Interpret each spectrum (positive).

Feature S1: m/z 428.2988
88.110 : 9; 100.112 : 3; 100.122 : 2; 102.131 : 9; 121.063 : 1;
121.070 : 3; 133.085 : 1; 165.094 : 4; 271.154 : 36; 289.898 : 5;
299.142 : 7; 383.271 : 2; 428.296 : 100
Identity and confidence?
Fragments with one fitting formula: 100.112 C6H14N+. Ranked ion formulas (unconfirmed): C23H42NO6+ (score 0.11, explains 33%). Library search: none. Retention 60 s.

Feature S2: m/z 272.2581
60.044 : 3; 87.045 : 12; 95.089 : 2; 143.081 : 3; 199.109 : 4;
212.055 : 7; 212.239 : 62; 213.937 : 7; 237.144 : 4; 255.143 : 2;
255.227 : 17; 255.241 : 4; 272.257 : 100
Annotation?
Precursor loses C2H4O2 to 212.239. Tentative composition C16H34NO2+. This scan alone may not settle the call. Retention 75 s.

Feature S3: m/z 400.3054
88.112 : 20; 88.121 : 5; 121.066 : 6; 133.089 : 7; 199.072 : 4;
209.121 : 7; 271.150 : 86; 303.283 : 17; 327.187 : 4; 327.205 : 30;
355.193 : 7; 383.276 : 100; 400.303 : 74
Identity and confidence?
Composition C22H42NO5+; not identified further. This scan alone may not settle the call. Retention 78 s.

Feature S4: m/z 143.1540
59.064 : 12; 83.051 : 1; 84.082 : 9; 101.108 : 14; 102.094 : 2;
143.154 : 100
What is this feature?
Precursor loses C3H6 to 101.108. Likely formula C8H18N2 ([M+H]+, ion C8H19N2+). Retention 57 s.

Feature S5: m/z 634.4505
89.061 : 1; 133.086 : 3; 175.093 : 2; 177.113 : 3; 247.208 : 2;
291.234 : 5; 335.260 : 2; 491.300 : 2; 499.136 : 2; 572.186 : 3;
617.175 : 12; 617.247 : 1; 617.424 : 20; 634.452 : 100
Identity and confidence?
Precursor loses NH3 to 617.424. Composition C33H64NO10+; not identified further. This scan alone may not settle the call. Retention 74 s.

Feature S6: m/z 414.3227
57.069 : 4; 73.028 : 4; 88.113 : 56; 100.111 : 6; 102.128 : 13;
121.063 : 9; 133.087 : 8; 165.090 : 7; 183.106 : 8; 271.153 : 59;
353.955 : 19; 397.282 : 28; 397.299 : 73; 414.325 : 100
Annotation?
Fragments with one fitting formula: 102.128 C6H16N+, 88.113 C5H14N+. No confident formula. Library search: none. Retention 91 s.

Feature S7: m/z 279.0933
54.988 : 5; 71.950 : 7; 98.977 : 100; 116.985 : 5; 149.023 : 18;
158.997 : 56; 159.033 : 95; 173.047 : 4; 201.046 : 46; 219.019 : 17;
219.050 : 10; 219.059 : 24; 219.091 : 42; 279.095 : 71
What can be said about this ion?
Likely metal adduct ion. Retention 88 s.

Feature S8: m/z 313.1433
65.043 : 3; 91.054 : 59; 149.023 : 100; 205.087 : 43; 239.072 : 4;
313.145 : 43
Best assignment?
Peaks explained: 149.023 C8H5O3+, 91.054 C7H7+. Likely Benzyl butyl phthalate, CCCCOC(=O)c1ccccc1C(=O)OCc1ccccc1 or a close isomer (C19H20O4, [M+H]+). Class: Benzene and substituted derivatives. Retention 60 s.
Possible structures for C19H20O4 [M+H]+ (probability): Benzyl butyl phthalate, CCCCOC(=O)c1ccccc1C(=O)OCc1ccccc1, p=0.45 | none of these, p=0.55

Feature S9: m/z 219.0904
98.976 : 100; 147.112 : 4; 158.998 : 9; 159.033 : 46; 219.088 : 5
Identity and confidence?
Likely metal adduct ion. Retention 62 s.

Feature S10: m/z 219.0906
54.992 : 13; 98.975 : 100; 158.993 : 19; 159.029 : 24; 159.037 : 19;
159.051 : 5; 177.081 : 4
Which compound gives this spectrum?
Likely metal adduct ion. Retention 90 s.

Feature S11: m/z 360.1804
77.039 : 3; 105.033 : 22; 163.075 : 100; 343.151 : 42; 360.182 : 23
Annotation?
Fragment formulas: 163.075 C10H11O2+, 105.033 C7H5O+. Tentatively Di(propylene glycol) dibenzoate, CC(COCC(C)OC(=O)c1ccccc1)OC(=O)c1ccccc1 or a related isomer (C20H22O5, [M+NH4]+). Retention 60 s.
Possible structures for C20H22O5 [M+NH4]+ (probability): Di(propylene glycol) dibenzoate, CC(COCC(C)OC(=O)c1ccccc1)OC(=O)c1ccccc1, p=0.40 | 3-(3-benzoyloxypropoxy)propyl benzoate, O=C(OCCCOCCCOC(=O)c1ccccc1)c1ccccc1, p=0.08 | 2-(2-benzoyloxypropoxy)propyl benzoate, CC(COC(=O)c1ccccc1)OCC(C)OC(=O)c1ccccc1, p=0.04 | 2-(1-benzoyloxypropan-2-yloxy)propyl benzoate, CC(COC(=O)c1ccccc1)OC(C)COC(=O)c1ccccc1, p=0.03 | none of these, p=0.45

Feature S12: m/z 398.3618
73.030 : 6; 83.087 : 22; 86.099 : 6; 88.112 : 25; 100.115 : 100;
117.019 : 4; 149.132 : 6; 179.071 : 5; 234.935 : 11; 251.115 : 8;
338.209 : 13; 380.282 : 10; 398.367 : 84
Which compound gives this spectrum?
Tentative composition C24H48NO3+. This scan alone may not settle the call. Retention 58 s.

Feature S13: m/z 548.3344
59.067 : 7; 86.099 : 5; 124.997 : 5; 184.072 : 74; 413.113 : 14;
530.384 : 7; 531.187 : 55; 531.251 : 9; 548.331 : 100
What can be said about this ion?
Tentative composition C27H51NO8P+. Retention 81 s.

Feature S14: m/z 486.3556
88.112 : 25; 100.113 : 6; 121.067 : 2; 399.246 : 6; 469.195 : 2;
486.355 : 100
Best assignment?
Fragments with one fitting formula: 100.113 C6H14N+, 88.112 C5H14N+. Ranked ion formulas (unconfirmed): C30H48NO4+ (score 0.37, explains 61%). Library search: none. Retention 69 s.

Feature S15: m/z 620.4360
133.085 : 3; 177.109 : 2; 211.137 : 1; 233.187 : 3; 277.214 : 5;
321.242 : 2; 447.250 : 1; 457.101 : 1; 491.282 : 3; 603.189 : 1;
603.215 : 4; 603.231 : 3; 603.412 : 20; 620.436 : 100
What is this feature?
Precursor loses NH3 to 603.412. Tentative composition C32H62NO10+. This spectrum alone may not be enough to confirm it. Retention 61 s.
Possible structures for C32H58O10 [M+NH4]+ (probability): Igepal CA, CC(C)(C)CC(C)(C)c1ccc(OCCOCCOCCOCCOCCOCCOCCOCCOCCO)cc1, p=0.37 | CCCCCCCCc1ccc(OCCOCCOCCOCCOCCOCCOCCOCCOCCO)cc1, p=0.08 | none of these, p=0.55

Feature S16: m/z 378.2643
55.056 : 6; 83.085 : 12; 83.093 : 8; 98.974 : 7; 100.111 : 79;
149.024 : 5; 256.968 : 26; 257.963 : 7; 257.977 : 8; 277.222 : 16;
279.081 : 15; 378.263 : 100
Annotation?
Peaks explained: 149.024 C8H5O3+, 100.111 C6H14N+, 83.085 C6H11+. Likely formula C22H35NO4 ([M+H]+, ion C22H36NO4+). Class: Benzene and substituted derivatives. Retention 68 s.
Possible structures for C22H35NO4 [M+H]+ (probability): CCCCCCCCOC(=O)c1ccccc1C(=O)OCCN(CC)CC, p=0.16 | none of these, p=0.84

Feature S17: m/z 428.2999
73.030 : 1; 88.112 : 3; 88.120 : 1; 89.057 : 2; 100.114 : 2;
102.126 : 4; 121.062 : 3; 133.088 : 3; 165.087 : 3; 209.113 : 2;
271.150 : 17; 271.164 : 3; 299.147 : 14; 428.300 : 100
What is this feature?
Tentative composition C23H42NO6+. This scan alone may not settle the call. Retention 89 s.

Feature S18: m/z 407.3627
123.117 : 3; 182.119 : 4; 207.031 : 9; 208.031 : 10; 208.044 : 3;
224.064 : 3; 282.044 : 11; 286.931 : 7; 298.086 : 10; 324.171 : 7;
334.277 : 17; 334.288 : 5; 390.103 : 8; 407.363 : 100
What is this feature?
Tentative composition C25H47N2O2+. This scan alone may not settle the call. Retention 86 s.

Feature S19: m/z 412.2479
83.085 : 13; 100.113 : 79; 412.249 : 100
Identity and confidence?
Tentative composition C25H34NO4+. This scan alone may not settle the call. Retention 63 s.

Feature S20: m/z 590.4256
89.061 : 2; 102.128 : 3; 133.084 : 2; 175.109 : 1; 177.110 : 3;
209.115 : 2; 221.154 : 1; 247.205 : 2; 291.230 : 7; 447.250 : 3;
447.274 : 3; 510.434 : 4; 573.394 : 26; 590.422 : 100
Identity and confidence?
Tentative composition C31H60NO9+. This scan alone may not settle the call. Retention 87 s.

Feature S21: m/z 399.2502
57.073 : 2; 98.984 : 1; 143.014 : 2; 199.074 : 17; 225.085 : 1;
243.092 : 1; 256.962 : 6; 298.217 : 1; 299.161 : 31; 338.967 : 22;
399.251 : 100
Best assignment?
Tentatively Tri(butoxyethyl)phosphate, CCCCOCCOP(=O)(OCCOCCCC)OCCOCCCC (C18H39O7P, [M+H]+). Retention 69 s.

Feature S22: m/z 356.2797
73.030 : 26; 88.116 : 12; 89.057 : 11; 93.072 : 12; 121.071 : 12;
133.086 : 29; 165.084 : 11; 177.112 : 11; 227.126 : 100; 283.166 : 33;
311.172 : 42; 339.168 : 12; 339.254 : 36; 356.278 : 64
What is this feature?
Precursor loses NH3 to 339.254. Tentative composition C20H38NO4+. This scan alone may not settle the call. Retention 57 s.

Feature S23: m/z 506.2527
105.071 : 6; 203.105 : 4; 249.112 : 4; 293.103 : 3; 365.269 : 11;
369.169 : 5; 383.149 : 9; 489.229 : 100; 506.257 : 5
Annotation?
Precursor loses NH3 to 489.229. Peaks explained: 489.229 C30H33O6+, 383.149 C22H23O6+, 369.169 C22H25O5+. Tentative composition C30H36NO6+. Retention 86 s.

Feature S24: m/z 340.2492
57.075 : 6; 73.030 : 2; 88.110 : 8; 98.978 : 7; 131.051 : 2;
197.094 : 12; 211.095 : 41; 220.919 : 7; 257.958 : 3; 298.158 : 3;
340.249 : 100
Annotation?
Tentative composition C19H34NO4+. This scan alone may not settle the call. Retention 57 s.

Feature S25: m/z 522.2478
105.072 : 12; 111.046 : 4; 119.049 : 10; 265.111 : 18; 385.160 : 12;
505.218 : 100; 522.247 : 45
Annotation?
Ranked ion formulas (unconfirmed): C28H35F3NO5+ (score 0.20, explains 93%). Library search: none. Retention 61 s.

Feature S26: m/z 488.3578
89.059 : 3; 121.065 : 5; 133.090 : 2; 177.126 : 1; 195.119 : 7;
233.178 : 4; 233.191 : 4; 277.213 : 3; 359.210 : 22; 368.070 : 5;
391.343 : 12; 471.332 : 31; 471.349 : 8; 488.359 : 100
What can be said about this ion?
Precursor loses NH3 to 471.332. Tentatively CC(C)(C)CC(C)(C)c1ccc(OCCOCCOCCOCCOCCOCCO)cc1 (C26H46O7, [M+NH4]+). This scan alone may not settle the call. Retention 73 s.
Possible structures for C26H46O7 [M+NH4]+ (probability): CC(C)(C)CC(C)(C)c1ccc(OCCOCCOCCOCCOCCOCCO)cc1, p=0.65 | none of these, p=0.35

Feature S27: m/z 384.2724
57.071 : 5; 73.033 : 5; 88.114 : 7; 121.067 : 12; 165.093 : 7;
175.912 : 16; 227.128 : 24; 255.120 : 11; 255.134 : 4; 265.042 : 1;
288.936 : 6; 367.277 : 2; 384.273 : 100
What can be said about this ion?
Tentative composition C21H38NO5+. This scan alone may not settle the call. Retention 60 s.

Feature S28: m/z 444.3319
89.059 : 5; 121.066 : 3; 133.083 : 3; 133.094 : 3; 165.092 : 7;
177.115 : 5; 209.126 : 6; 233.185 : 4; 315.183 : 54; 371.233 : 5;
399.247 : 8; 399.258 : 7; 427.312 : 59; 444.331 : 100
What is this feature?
Composition C24H46NO6+; not identified further. This scan alone may not settle the call. Retention 69 s.

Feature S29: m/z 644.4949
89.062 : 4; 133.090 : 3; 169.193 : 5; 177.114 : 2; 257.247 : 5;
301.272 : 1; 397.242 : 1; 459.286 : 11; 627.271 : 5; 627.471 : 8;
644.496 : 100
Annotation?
Precursor loses NH3 to 627.471. Composition C32H70NO11+; not identified further. This scan alone may not settle the call. Retention 87 s.

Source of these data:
Method: QTOF positive mode
Run type: pooled QC
Title: Metabolomics Workbench ST000777 - GNPS - Metabolic Adaptations to Chronic and Acute Exercise in Overweight Adults (ATX-Study) preliminary data
Tags: Metabolomics Workbench, ST000777, MS analysis
